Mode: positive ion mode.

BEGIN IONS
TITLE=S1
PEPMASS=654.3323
57.071 15 C4H9+
59.050 10 C3H7O+
71.087 18 C5H11+
85.102 9 C6H13+
87.045 9 C4H7O2+
89.061 21
90.092 10 C4H12NO+
95.087 6 C7H11+
97.102 6 C7H13+
100.113 6 C6H14N+
337.024 7
393.086 12 C24H13N2O4+
525.180 33 C34H25N2O4+
526.182 10
581.243 100 C38H33N2O4+ loss of C4H11N
582.246 31
637.304 16 C42H41N2O4+ loss of NH3
638.311 9
END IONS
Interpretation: Ion formula probably C42H44N3O4+. RT = 1016 s

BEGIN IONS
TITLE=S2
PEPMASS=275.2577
57.071 65 C4H9+
59.050 22 C3H7O+
71.087 64 C5H11+
85.102 48 C6H13+
89.061 100
97.066 15 C6H9O+
107.071 46 C4H11O3+
157.050 22
232.170 32
233.172 5
235.171 4
END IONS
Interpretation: Tentatively 2-(2-dodecoxyethoxy)ethanol, CCCCCCCCCCCCOCCOCCO or a related isomer (C16H34O3, [M+H]+). RT = 1009 s.
Ranked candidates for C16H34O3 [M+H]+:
  0.65 2-(2-dodecoxyethoxy)ethanol, CCCCCCCCCCCCOCCOCCO
  0.03 3-dodecoxy-2-methoxypropan-1-ol, CCCCCCCCCCCCOCC(CO)OC
  0.32 not listed

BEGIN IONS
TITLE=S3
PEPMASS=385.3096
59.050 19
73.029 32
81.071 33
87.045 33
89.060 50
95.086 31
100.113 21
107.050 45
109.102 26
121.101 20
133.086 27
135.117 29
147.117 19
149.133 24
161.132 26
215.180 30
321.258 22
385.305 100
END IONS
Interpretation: Small ions: 161.132 C12H17+, 149.133 C11H17+, 147.117 C11H15+, 135.117 C10H15+, 121.101 C9H13+, 109.102 C8H13+, 107.050 C7H7O+, 100.113 C6H14N+, 95.086 C7H11+, 89.060 C4H9O2+, 87.045 C4H7O2+, 81.071 C6H9+, 73.029 C3H5O2+, 59.050 C3H7O+. Possible markers: 89.060 (polyethylene glycol unit). No confident formula. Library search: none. RT = 1010 s

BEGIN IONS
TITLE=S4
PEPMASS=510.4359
57.071 55 C4H9+
59.050 20 C3H7O+
69.071 12 C5H9+
71.087 89 C5H11+
73.066 21 C4H9O+
85.102 74 C6H13+
87.045 33 C4H7O2+
89.061 100
97.102 12 C7H13+
99.118 18 C7H15+
100.113 14
117.092 15 C6H13O2+
133.086 38
177.112 11
227.200 15 C14H27O2+
254.248 16 C16H32NO+
282.279 15
311.294 16
END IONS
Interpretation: Tentatively CCCCCCCCCCCCCCCOCCOCCOCCOCCOCCOCCO or a related isomer (C27H56O7, [M+NH4]+). Likely class: Organooxygen compounds. RT = 1012 s.
Ranked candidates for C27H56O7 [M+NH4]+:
  0.36 CCCCCCCCCCCCCCCOCCOCCOCCOCCOCCOCCO
  0.05 CCCCCCCCCCCCOCCOCCOCCOCCOCCOCCOC(C)C
  0.59 not listed

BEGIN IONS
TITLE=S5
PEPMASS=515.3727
57.071 20
69.071 43 C5H9+
71.087 25 C5H11+
73.030 36 C3H5O2+
83.087 19 C6H11+
85.102 18 C6H13+
87.045 21 C4H7O2+
89.061 55
133.087 28
207.102 78 C12H15O3+
283.170 19 C19H23O2+
301.180 71 C19H25O3+
355.226 21 C23H31O3+
425.309 21 C28H41O3+ loss of C4H10O2
443.316 65 C28H43O4+ loss of C4H8O
444.319 22
497.339 19
515.377 100 C32H51O5+ (precursor)
END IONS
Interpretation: Ion formula probably C32H51O5+. RT = 1018 s

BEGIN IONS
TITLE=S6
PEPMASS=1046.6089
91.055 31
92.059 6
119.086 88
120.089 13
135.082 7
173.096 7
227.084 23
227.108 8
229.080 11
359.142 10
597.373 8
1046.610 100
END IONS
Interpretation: Small ions: 135.082 C9H11O+, 119.086 C9H11+, 91.055 C7H7+. Possible markers: 91.055 (benzyl or tropylium). No confident formula. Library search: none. RT = 1017 s

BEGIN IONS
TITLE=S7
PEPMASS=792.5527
57.071 63 C4H9+
67.055 60 C5H7+
71.087 92 C5H11+
73.029 52 C3H5O2+
79.055 44 C6H7+
81.071 79 C6H9+
85.077 42
85.102 58 C6H13+
91.055 47 C7H7+
93.071 51 C7H9+
95.086 77 C7H11+
97.102 41 C7H13+
109.102 47 C8H13+
119.086 51 C9H11+
184.074 100 C5H15NO4P+
309.279 51 C20H37O2+
651.534 100
652.538 57
END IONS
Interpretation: The ion is C45H79NO8P+. RT = 1014 s

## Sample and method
Species: Fusarium fujikuroi
MS platform: Q Exactive
Sample metadata: treatment: unconditioned medium control; medium: low-nitrogen ICI medium (6 mM NH4NO3); material: culture extract
Dataset: Fusarium
